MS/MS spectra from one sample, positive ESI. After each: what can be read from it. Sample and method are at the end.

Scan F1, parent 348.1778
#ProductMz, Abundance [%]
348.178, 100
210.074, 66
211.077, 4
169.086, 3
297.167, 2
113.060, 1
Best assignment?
Best ion formula, uncertain: C17H27NNaO5+. Retention time: 262 s.
Peak formulas, by exact mass: 210.074 C8H13NNaO4+ loss of C9H14O | 348.178 C17H27NNaO5+ (precursor)

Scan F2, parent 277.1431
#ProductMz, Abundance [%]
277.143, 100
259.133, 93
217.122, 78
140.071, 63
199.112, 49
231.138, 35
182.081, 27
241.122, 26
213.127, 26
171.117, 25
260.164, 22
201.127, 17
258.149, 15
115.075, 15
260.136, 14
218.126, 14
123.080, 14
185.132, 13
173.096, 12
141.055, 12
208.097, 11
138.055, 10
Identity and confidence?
C16H21O4+; most likely C16H20O4 as [M+H]+. No structure assigned. Retention time: 268 s.
Peak formulas, by exact mass: 115.075 C6H11O2+ loss of C10H10O2 | 123.080 C8H11O+ loss of C8H10O3 | 141.055 C7H9O3+ loss of C9H12O | 171.117 C13H15+ loss of C3H6O4 | 173.096 C12H13O+ loss of C4H8O3 | 185.132 C14H17+ loss of C2H4O4 | 199.112 C14H15O+ loss of C2H6O3 | 201.127 C14H17O+ loss of C2H4O3 | 213.127 C15H17O+ loss of CH2O2 + H2O | 217.122 C14H17O2+ loss of C2H4O2 | 231.138 C15H19O2+ loss of CH2O2 | 241.122 C16H17O2+ loss of 2 H2O | 259.133 C16H19O3+ loss of H2O | 277.143 C16H21O4+ (precursor)

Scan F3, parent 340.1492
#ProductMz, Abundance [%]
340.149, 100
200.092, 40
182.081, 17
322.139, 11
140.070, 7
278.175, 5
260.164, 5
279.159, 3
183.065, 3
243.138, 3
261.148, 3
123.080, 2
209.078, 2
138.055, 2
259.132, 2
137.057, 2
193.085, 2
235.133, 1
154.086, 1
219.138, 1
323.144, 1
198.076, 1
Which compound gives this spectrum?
Losses from the precursor: H2O to 322.139. Tentative formulas, best first: C15H22N3O6+ (score 0.31, explains 83%). Retention time: 270 s.

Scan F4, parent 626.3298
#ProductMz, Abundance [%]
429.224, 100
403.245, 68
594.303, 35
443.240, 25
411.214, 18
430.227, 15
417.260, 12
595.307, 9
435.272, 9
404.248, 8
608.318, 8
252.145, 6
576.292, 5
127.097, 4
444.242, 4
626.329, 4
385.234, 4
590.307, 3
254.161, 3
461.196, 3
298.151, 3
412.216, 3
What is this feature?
Best ion formula, uncertain: C31H44N7O7+. Another ion of the same compound would help confirm this. Retention time: 276 s.
Peak formulas, by exact mass: 127.097 C5H11N4+ | 429.224 C21H29N6O4+ loss of C10H15NO3 | 435.272 C21H35N6O4+ loss of C10H9NO3 | 443.240 C22H31N6O4+ loss of C9H13NO3 | 576.292 C30H38N7O5+ loss of CH6O2 | 594.303 C30H40N7O6+ loss of CH4O | 608.318 C31H42N7O6+ loss of H2O | 626.329 C31H44N7O7+ (precursor)

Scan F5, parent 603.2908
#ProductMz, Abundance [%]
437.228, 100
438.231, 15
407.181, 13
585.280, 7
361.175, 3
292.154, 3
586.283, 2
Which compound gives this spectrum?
Tentative formulas, best first: C31H43N2O10+ (score 0.52, explains 95%). If right, neutral C31H42N2O10, [M+H]+. If C31H43N2O10+: main product ions: 585.280 C31H41N2O9+, 437.228 C22H33N2O7+, 407.181 C20H27N2O7+. Retention time: 292 s.

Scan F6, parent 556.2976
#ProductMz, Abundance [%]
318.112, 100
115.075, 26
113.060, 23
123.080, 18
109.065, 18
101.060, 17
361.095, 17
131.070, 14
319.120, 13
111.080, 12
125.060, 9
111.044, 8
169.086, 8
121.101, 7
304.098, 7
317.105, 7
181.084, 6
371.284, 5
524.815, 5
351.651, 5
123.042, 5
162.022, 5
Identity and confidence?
Small ions: 121.101 C9H13+, 115.075 C6H11O2+. Retention time: 303 s.

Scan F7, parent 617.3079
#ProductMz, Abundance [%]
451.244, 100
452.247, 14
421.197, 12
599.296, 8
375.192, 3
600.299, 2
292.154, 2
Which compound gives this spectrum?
Tentative formulas, best first: C32H45N2O10+ (score 0.34, explains 95%); C33H49N2O5S2+ (score 0.09, explains 95%). Retention time: 307 s.

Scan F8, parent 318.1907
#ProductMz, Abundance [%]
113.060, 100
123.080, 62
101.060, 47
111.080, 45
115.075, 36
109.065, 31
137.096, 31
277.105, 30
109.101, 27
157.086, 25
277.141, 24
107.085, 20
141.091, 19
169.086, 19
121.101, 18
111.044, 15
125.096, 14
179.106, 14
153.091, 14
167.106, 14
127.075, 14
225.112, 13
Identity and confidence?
C15H28NO6+; most likely C15H24O6 as [M+NH4]+. No structure assigned. Retention time: 326 s.
Peak formulas, by exact mass: 101.060 C5H9O2+ | 107.085 C8H11+ | 109.065 C7H9O+ | 109.101 C8H13+ | 111.044 C6H7O2+ | 111.080 C7H11O+ | 113.060 C6H9O2+ | 115.075 C6H11O2+ | 121.101 C9H13+ loss of C6H15NO6 | 123.080 C8H11O+ loss of C7H17NO5 | 125.096 C8H13O+ loss of C7H15NO5 | 127.075 C7H11O2+ loss of C8H17NO4 | 137.096 C9H13O+ loss of C6H15NO5 | 141.091 C8H13O2+ loss of C7H15NO4 | 153.091 C9H13O2+ loss of C6H15NO4 | 157.086 C8H13O3+ loss of C7H15NO3 | 167.106 C10H15O2+ loss of C5H13NO4 | 169.086 C9H13O3+ loss of C6H15NO3 | 225.112 C12H17O4+ loss of C3H11NO2

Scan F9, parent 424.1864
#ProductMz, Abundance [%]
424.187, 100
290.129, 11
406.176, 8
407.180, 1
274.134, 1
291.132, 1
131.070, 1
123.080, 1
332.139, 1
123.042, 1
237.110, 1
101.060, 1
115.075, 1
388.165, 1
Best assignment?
Best ion formula, uncertain: C23H26N3O5+. Retention time: 328 s.
Peak formulas, by exact mass: 101.060 C5H9O2+ | 115.075 C6H11O2+ | 123.080 C8H11O+ | 131.070 C6H11O3+ | 274.134 C18H16N3+ loss of C5H10O5 | 290.129 C18H16N3O+ loss of C5H10O4 | 332.139 C20H18N3O2+ loss of C3H8O3 | 388.165 C23H22N3O3+ loss of 2 H2O | 406.176 C23H24N3O4+ loss of H2O | 424.187 C23H26N3O5+ (precursor)

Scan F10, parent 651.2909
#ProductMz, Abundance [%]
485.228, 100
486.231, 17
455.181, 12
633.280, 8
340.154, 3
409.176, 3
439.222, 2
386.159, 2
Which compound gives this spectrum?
Tentative formulas, best first: C35H43N2O10+ (score 0.40, explains 96%). Retention time: 330 s.

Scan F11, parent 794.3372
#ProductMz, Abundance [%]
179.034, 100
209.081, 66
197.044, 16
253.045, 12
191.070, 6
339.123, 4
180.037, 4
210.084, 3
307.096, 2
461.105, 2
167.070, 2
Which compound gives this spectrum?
Best ion formula, uncertain: C42H52NO14+. Retention time: 340 s.
Peak formulas, by exact mass: 179.034 C9H7O4+ | 191.070 C11H11O3+ | 197.044 C9H9O5+ | 209.081 C11H13O4+ | 339.123 C20H19O5+

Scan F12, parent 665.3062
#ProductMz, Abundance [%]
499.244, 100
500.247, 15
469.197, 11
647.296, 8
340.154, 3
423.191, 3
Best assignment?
Tentative formulas, best first: C36H45N2O10+ (score 0.39, explains 96%). Retention time: 342 s.

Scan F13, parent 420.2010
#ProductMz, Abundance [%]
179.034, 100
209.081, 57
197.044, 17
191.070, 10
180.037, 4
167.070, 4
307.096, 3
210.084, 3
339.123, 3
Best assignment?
C22H30NO7+; most likely C22H26O7 as [M+NH4]+. No structure assigned. Retention time: 343 s.
Peak formulas, by exact mass: 179.034 C9H7O4+ | 191.070 C11H11O3+ | 197.044 C9H9O5+ | 209.081 C11H13O4+

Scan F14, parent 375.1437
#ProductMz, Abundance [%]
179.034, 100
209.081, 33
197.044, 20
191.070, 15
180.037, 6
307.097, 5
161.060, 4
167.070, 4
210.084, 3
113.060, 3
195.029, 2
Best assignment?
C20H23O7+; most likely C20H22O7 as [M+H]+. No structure assigned. Retention time: 344 s.
Peak formulas, by exact mass: 179.034 C9H7O4+ loss of C11H16O3 | 191.070 C11H11O3+ loss of C9H12O4 | 197.044 C9H9O5+ loss of C11H14O2 | 209.081 C11H13O4+ loss of C9H10O3 | 307.097 C19H15O4+ loss of CH8O3

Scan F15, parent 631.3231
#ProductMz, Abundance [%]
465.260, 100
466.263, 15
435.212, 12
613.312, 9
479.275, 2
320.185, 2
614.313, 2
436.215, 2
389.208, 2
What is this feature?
Tentative formulas, best first: C33H47N2O10+ (score 0.70, explains 90%). If right, neutral C33H46N2O10, [M+H]+. If C33H47N2O10+: assigned ions: 613.312 C33H45N2O9+, 465.260 C24H37N2O7+, 435.212 C22H31N2O7+. Retention time: 346 s.

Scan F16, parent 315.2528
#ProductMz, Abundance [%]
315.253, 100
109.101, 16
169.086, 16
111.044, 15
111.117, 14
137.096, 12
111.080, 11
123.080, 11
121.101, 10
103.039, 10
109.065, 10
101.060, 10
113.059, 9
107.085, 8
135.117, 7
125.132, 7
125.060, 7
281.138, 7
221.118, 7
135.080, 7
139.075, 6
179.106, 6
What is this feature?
Best ion formula, uncertain: C18H35O4+. Retention time: 372 s.
Peak formulas, by exact mass: 101.060 C5H9O2+ | 103.039 C4H7O3+ | 107.085 C8H11+ | 109.065 C7H9O+ | 109.101 C8H13+ | 111.044 C6H7O2+ | 111.080 C7H11O+ | 111.117 C8H15+ | 113.059 C6H9O2+ | 121.101 C9H13+ loss of C9H22O4 | 123.080 C8H11O+ loss of C10H24O3 | 125.060 C7H9O2+ loss of C11H26O2 | 125.132 C9H17+ loss of C9H18O4 | 135.080 C9H11O+ loss of C9H24O3 | 135.117 C10H15+ loss of C8H20O4 | 137.096 C9H13O+ loss of C9H22O3 | 139.075 C8H11O2+ loss of C10H24O2 | 169.086 C9H13O3+ loss of C9H22O | 315.253 C18H35O4+ (precursor)

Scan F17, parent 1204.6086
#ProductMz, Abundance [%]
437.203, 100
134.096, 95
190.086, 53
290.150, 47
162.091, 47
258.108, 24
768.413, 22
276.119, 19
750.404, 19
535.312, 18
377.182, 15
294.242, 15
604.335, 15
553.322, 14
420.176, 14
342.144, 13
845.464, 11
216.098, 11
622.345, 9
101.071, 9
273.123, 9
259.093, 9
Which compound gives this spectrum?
Small ions: 134.096 C9H12N+, 101.071 C4H9N2O+. Retention time: 394 s.

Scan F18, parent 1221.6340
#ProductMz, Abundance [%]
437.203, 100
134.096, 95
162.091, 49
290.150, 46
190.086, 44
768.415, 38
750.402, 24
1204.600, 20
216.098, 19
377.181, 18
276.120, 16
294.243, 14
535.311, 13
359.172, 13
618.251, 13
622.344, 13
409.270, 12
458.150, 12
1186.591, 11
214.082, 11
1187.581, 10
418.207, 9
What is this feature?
Small ions: 134.096 C9H12N+. Retention time: 396 s.

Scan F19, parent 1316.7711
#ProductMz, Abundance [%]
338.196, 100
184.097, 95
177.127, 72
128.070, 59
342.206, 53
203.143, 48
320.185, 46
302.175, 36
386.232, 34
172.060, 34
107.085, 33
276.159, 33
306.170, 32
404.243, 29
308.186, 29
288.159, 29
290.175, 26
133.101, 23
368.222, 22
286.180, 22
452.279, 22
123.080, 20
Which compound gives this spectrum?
Small ions: 133.101 C10H13+, 107.085 C8H11+. Retention time: 401 s.

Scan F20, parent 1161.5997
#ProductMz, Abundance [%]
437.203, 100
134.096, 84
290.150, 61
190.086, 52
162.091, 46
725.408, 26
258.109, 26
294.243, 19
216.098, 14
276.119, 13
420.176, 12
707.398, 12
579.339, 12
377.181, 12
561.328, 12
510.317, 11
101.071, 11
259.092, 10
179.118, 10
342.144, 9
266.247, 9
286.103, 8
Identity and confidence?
Small ions: 134.096 C9H12N+, 101.071 C4H9N2O+. Retention time: 405 s.

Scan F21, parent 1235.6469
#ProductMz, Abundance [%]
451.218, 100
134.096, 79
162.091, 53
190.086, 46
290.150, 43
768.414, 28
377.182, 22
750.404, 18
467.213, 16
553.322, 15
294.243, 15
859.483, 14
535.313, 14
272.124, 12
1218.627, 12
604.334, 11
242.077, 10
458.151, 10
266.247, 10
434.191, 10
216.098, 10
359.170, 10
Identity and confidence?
Best ion formula, uncertain: C56H91N12O19+. Another ion of the same compound would help confirm this. Retention time: 406 s.
Peak formulas, by exact mass: 134.096 C9H12N+ | 162.091 C10H12NO+ | 190.086 C11H12NO2+ | 216.098 C8H14N3O4+ | 242.077 C9H12N3O5+ | 266.247 C17H32NO+ | 290.150 C15H20N3O3+ | 294.243 C18H32NO2+ | 1218.627 C56H88N11O19+ loss of NH3

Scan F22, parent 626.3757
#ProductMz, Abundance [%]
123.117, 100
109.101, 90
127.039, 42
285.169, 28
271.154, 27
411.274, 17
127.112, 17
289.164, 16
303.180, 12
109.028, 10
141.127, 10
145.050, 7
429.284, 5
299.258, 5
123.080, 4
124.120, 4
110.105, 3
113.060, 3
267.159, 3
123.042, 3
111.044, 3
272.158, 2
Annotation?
C29H56NO13+; most likely C29H52O13 as [M+NH4]+. No structure assigned. Retention time: 408 s.
Peak formulas, by exact mass: 109.028 C6H5O2+ | 109.101 C8H13+ | 123.080 C8H11O+ | 123.117 C9H15+ | 127.039 C6H7O3+ | 127.112 C8H15O+ | 141.127 C9H17O+ | 145.050 C6H9O4+ | 271.154 C14H23O5+ | 285.169 C15H25O5+ | 289.164 C14H25O6+ | 299.258 C18H35O3+ | 303.180 C15H27O6+ | 429.284 C23H41O7+ loss of C6H15NO6

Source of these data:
Organism: Streptomyces sp.
MS platform: Q Exactive
Extract: methanol
Time: 14 days
Material: culture extract
Medium: ISP-2 agar
Method: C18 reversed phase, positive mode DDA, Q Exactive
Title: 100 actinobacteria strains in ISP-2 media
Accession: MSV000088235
